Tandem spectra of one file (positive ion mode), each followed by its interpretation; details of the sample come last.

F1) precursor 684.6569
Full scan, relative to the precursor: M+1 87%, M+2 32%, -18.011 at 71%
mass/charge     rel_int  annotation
    264.270          23  C18H34N+
    265.254           9  C18H33O+
    282.281          57 C18H36NO+
    283.284          14
    300.292          22 C18H38NO2+
    310.312           9 C20H40NO+
    384.386           7 C24H50NO2+
    630.623           8 C42H80NO2+ loss of 3 H2O
    648.633          30 C42H82NO3+ loss of 2 H2O
    649.636          14
    666.646         100 C42H84NO4+ loss of H2O
    667.648          73
    668.650          22
    684.654          18 C42H86NO5+ (precursor)
Annotation?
C42H86NO5+; most likely C42H85NO5 as [M+H]+. No structure assigned. Class: Sphingolipids. (p = 0.97). RT 13.8 min.

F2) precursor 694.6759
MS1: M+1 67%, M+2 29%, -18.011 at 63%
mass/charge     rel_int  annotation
    264.270          22  C18H34N+
    282.281          39 C18H36NO+
    292.302          16  C20H38N+
    300.291          14 C18H38NO2+
    310.312          25 C20H40NO+
    328.323          10 C20H42NO2+
    644.638          10 C43H82NO2+ loss of CH6O2
    662.649          35 C43H84NO3+ loss of CH4O
    676.664          15 C44H86NO3+ loss of H2O
    677.668           9
    678.644           6 C43H84NO4+ loss of CH4
    678.677          13
    680.665         100
    694.675          30 C44H88NO4+ (precursor)
What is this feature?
Ion formula probably C44H88NO4+. Class: Sphingolipids. (p = 0.89). RT 13.8 min.

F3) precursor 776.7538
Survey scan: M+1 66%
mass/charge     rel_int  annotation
    165.092          16 C10H13O2+
    264.270          14  C18H34N+
    520.512          46 C34H66NO2+
    521.515          17
    522.519           4
    534.528         100 C35H68NO2+
    535.531          43
    536.534           9
    760.758          14
    761.761           8
    762.774          22
    776.754           6 C50H98NO4+ (precursor)
Identity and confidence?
Ion formula probably C50H98NO4+. (p = 0.68). RT 13.8 min.

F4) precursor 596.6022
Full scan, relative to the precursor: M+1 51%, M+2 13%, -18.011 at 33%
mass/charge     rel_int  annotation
    136.076           7
    144.081          10
    266.286           3
    284.296          23 C18H38NO+
    285.300           5
    294.318          13  C20H40N+
    312.328          25 C20H42NO+
    313.331           6
    330.339           4 C20H44NO2+
    560.579           5 C38H74NO+ loss of 2 H2O
    578.591         100 C38H76NO2+ loss of H2O
    579.594          45
    580.597          11
    596.602           5 C38H78NO3+ (precursor)
What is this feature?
Tentatively the lipid Cer 38:0;O2 (C38H77NO3, [M+H]+). (p = 0.61). RT 13.5 min.

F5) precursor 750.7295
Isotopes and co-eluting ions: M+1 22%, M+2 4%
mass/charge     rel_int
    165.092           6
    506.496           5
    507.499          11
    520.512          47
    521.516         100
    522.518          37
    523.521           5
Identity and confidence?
Formula candidates: C48H97NO2P+ 0.13. RT 13.4 min.

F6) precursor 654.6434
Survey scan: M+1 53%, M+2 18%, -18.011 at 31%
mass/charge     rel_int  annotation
    264.270          21  C18H34N+
    265.254           6  C18H33O+
    282.280          27 C18H36NO+
    283.284           6
    300.292          21 C18H38NO2+
    318.302           8 C18H40NO3+
    354.375           8 C23H48NO+
    618.623          11 C41H80NO2+ loss of 2 H2O
    619.625           6
    636.633         100 C41H82NO3+ loss of H2O
    637.637          52
    638.638          17
    639.626           5
    654.643          19 C41H84NO4+ (precursor)
Identity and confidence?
Likely the lipid Cer 41:0;O3 (C41H83NO4, [M+H]+). (p = 0.74). RT 13.7 min.

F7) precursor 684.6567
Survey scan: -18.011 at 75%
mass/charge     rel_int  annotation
    264.270          21  C18H34N+
    265.254           7  C18H33O+
    282.281          49 C18H36NO+
    283.284          12
    292.301           9  C20H38N+
    300.291          18 C18H38NO2+
    310.312          23 C20H40NO+
    630.622           9 C42H80NO2+ loss of 3 H2O
    648.633          33 C42H82NO3+ loss of 2 H2O
    649.637          17
    666.647         100
    667.649          71
    668.650          24
    684.654          19 C42H86NO5+ (precursor)
Annotation?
Ion formula C42H86NO5+; adduct and structure open. Class: Sphingolipids. (p = 1.00). RT 13.5 min.

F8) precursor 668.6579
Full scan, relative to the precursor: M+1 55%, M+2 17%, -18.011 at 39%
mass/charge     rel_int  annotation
    264.270          28  C18H34N+
    265.254          10  C18H33O+
    282.281          43 C18H36NO+
    283.284          12
    300.292          35 C18H38NO2+
    301.295           9
    318.302          13 C18H40NO3+
    368.391          15 C24H50NO+
    632.638          24 C42H82NO2+ loss of 2 H2O
    633.641          11
    650.651         100
    651.653          73
    652.655          25
    668.658          36 C42H86NO4+ (precursor)
What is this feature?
Ion formula C42H86NO4+; adduct and structure open. (p = 1.00). RT 13.7 min.

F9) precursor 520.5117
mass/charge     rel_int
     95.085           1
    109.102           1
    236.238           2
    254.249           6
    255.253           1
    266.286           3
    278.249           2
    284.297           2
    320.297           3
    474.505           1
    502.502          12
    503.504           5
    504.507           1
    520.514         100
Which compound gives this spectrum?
Losses from the precursor: H2O to 502.502. Fragments with one fitting formula: 109.102 C8H13+, 95.085 C7H11+. The spectrum may be mixed. RT 13.6 min.

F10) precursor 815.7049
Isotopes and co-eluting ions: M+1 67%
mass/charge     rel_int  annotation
    125.000           3
    184.076         100 C12H10NO+
    184.097          10 C9H14NO3+
    184.113           9  C13H14N+
    184.130           7
    184.160           6
    185.077          19
    815.705          18 C47H96N2O6P+ (precursor)
Identity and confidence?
C47H96N2O6P+; most likely C47H95N2O6P as [M+H]+. No structure assigned. Class: Sphingolipids. (p = 0.99). RT 13.7 min.

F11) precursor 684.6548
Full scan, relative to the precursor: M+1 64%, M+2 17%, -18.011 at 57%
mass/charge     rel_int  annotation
    264.270          13  C18H34N+
    265.254           5  C18H33O+
    282.281          36 C18H36NO+
    283.284           8
    300.291          10 C18H38NO2+
    310.312          10 C20H40NO+
    630.622           5 C42H80NO2+ loss of 3 H2O
    648.633          22 C42H82NO3+ loss of 2 H2O
    649.636          11
    665.631           9
    666.644         100 C42H84NO4+ loss of H2O
    667.646          54
    668.650          14
    684.654          11 C42H86NO5+ (precursor)
Best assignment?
C42H86NO5+; most likely C42H85NO5 as [M+H]+. No structure assigned. Class: Sphingolipids. (p = 0.96). RT 13.6 min.

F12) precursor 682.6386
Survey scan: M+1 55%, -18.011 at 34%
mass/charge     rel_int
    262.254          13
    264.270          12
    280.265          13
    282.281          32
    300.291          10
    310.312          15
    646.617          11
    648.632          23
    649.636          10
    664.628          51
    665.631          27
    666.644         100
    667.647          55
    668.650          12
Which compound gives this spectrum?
Ion formula C42H84NO5+; adduct and structure open. RT 13.6 min.

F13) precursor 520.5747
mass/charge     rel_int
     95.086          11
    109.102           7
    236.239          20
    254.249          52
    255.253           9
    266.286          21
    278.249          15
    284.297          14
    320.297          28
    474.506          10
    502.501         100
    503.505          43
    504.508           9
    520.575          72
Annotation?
Fragments with one fitting formula: 109.102 C8H13+, 95.086 C7H11+. The spectrum may be mixed. RT 13.5 min.

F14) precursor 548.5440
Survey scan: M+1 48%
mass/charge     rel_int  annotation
     95.086           1    C7H11+
    146.060           1
    268.265           3 C17H34NO+
    280.301           1  C19H38N+
    292.263           1 C19H34NO+
    298.312           1 C19H40NO+
    326.307           1 C20H40NO2+
    334.312           1 C22H40NO+
    504.560           1
    530.533           5 C36H68NO+ loss of H2O
    531.536           2
    532.539           1
    534.527           2 C35H68NO2+ loss of CH2
    548.543         100 C36H70NO2+ (precursor)
Identity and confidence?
Ion formula probably C36H70NO2+. (p = 0.79). RT 13.8 min.

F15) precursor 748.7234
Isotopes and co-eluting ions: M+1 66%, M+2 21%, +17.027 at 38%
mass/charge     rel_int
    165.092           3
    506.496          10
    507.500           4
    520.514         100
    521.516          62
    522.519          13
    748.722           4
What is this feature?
Formula candidates: C48H94NO4+ 0.73. Assuming C48H94NO4+: fragments: 520.514 C34H66NO2+, 506.496 C33H64NO2+. RT 13.5 min.

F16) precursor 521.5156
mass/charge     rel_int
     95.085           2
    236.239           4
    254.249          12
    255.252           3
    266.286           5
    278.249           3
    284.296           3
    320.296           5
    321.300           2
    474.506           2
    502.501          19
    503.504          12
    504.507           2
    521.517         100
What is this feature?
Likely the lipid Cer 34:1;O2 (C34H67NO3, [M+H-H2O]+). The selected precursor is its M+1 isotope peak. (p = 0.87) The spectrum may be mixed. RT 13.6 min.

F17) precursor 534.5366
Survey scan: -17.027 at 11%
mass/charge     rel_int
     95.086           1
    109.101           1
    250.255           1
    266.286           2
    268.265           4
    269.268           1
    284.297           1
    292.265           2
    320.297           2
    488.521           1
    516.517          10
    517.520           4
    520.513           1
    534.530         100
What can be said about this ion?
Fragments with one fitting formula: 109.101 C8H13+, 95.086 C7H11+. RT 13.7 min.

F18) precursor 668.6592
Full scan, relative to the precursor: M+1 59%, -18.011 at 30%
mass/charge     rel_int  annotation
    264.270          20  C18H34N+
    282.281          51 C18H36NO+
    283.284           9
    300.291          21 C18H38NO2+
    310.312           9 C20H40NO+
    632.638          10 C42H82NO2+ loss of 2 H2O
    634.617          18 C41H80NO3+ loss of CH6O
    635.620           8
    650.648          60 C42H84NO3+ loss of H2O
    651.652          32
    652.628         100 C41H82NO4+ loss of CH4
    653.631          47
    654.634          10
    668.657          14 C42H86NO4+ (precursor)
Which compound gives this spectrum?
C42H86NO4+; most likely C42H85NO4 as [M+H]+. No structure assigned. Class: Sphingolipids. (p = 1.00). RT 13.6 min.

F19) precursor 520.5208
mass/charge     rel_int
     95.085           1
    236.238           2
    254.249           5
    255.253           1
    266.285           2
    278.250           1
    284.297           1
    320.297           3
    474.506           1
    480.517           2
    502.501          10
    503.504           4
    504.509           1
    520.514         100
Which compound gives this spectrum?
Fragments with one fitting formula: 95.085 C7H11+. RT 13.6 min.

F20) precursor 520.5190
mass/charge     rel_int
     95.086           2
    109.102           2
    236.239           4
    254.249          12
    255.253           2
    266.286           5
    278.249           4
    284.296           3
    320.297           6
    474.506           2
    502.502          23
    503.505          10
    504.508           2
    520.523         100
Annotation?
Fragments with one fitting formula: 109.102 C8H13+, 95.086 C7H11+. The spectrum may be mixed. RT 13.5 min.

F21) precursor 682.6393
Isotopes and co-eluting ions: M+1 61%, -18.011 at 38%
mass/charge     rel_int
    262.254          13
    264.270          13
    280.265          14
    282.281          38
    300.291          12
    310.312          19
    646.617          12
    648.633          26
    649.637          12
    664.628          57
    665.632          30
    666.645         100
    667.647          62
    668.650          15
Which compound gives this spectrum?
Ion formula C42H84NO5+; adduct and structure open. RT 13.6 min.

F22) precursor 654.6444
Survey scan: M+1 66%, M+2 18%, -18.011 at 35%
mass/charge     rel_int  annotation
    264.270          18  C18H34N+
    265.254           6  C18H33O+
    282.280          30 C18H36NO+
    283.284           6
    300.291          24 C18H38NO2+
    301.295           6
    318.302           9 C18H40NO3+
    354.375           9 C23H48NO+
    618.622          13 C41H80NO2+ loss of 2 H2O
    619.625           6
    636.633         100 C41H82NO3+ loss of H2O
    637.636          54
    638.639          14
    654.643          18 C41H84NO4+ (precursor)
Annotation?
C41H84NO4+; most likely C41H83NO4 as [M+H]+. No structure assigned. Class: Sphingolipids. (p = 0.98). RT 13.7 min.

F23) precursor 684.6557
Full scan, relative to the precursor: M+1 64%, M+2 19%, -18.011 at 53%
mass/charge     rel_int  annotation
    264.270          12  C18H34N+
    282.281          32 C18H36NO+
    283.284           7
    292.301           6  C20H38N+
    300.291          10 C18H38NO2+
    310.312          16 C20H40NO+
    630.622           5 C42H80NO2+ loss of 3 H2O
    648.633          22 C42H82NO3+ loss of 2 H2O
    649.636          11
    665.631          13
    666.644         100 C42H84NO4+ loss of H2O
    667.647          58
    668.650          16
    684.654          12 C42H86NO5+ (precursor)
What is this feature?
C42H86NO5+; most likely C42H85NO5 as [M+H]+. No structure assigned. Class: Sphingolipids. (p = 0.95). RT 13.6 min.

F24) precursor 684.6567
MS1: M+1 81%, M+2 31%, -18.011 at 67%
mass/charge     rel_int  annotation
    264.270          15  C18H34N+
    282.281          40 C18H36NO+
    283.284           8
    292.301           7  C20H38N+
    300.291          13 C18H38NO2+
    310.312          20 C20H40NO+
    630.622           7 C42H80NO2+ loss of 3 H2O
    648.632          28 C42H82NO3+ loss of 2 H2O
    649.636          13
    665.631          15
    666.645         100 C42H84NO4+ loss of H2O
    667.647          68
    668.650          18
    684.654          15 C42H86NO5+ (precursor)
What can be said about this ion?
C42H86NO5+; most likely C42H85NO5 as [M+H]+. No structure assigned. Class: Sphingolipids. (p = 0.95). RT 13.6 min.

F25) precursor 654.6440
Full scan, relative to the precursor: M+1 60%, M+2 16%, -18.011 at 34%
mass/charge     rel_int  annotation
    264.270          19  C18H34N+
    265.254           5  C18H33O+
    282.281          28 C18H36NO+
    283.284           6
    300.292          23 C18H38NO2+
    301.294           5
    318.302           8 C18H40NO3+
    354.375           9 C23H48NO+
    618.623          13 C41H80NO2+ loss of 2 H2O
    619.627           6
    636.633         100 C41H82NO3+ loss of H2O
    637.636          52
    638.639          14
    654.642          17 C41H84NO4+ (precursor)
Annotation?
Likely the lipid Cer 41:0;O3 (C41H83NO4, [M+H]+). (p = 0.74). RT 13.7 min.

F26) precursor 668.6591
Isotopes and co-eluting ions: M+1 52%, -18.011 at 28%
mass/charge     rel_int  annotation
    264.270          25  C18H34N+
    282.281          52 C18H36NO+
    283.284          12
    300.291          24 C18H38NO2+
    310.312          10 C20H40NO+
    632.637          15 C42H82NO2+ loss of 2 H2O
    634.617          17 C41H80NO3+ loss of CH6O
    649.636          18
    650.648          89 C42H84NO3+ loss of H2O
    651.652          43
    652.628         100 C41H82NO4+ loss of CH4
    653.631          45
    654.632          14
    668.656          21 C42H86NO4+ (precursor)
Identity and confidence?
C42H86NO4+; most likely C42H85NO4 as [M+H]+. No structure assigned. Class: Sphingolipids. (p = 1.00). RT 13.6 min.

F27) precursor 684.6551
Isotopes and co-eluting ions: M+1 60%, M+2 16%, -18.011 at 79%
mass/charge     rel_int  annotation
    264.270          21  C18H34N+
    265.254           7  C18H33O+
    282.281          50 C18H36NO+
    283.284          11
    300.291          17 C18H38NO2+
    310.312          14 C20H40NO+
    384.386           6 C24H50NO2+
    630.622           7 C42H80NO2+ loss of 3 H2O
    648.633          29 C42H82NO3+ loss of 2 H2O
    649.636          15
    666.646         100 C42H84NO4+ loss of H2O
    667.648          73
    668.650          21
    684.654          17 C42H86NO5+ (precursor)
Annotation?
C42H86NO5+; most likely C42H85NO5 as [M+H]+. No structure assigned. Class: Sphingolipids. (p = 0.97). RT 13.5 min.

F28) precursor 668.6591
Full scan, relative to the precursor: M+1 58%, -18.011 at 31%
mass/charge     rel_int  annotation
    264.270          24  C18H34N+
    265.254           9  C18H33O+
    282.281          57 C18H36NO+
    283.284          12
    300.291          23 C18H38NO2+
    310.312           8 C20H40NO+
    634.617          22 C41H80NO3+ loss of CH6O
    635.621          10
    650.648          54 C42H84NO3+ loss of H2O
    651.652          28
    652.630         100 C41H82NO4+ loss of CH4
    653.631          55
    654.634          11
    668.657          13 C42H86NO4+ (precursor)
Annotation?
C42H86NO4+; most likely C42H85NO4 as [M+H]+. No structure assigned. (p = 1.00). RT 13.6 min.

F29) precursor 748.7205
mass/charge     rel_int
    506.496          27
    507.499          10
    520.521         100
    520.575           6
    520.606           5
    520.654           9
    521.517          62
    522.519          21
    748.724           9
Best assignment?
Formula candidates: C48H94NO4+ 0.48. The spectrum may be mixed. RT 13.4 min.

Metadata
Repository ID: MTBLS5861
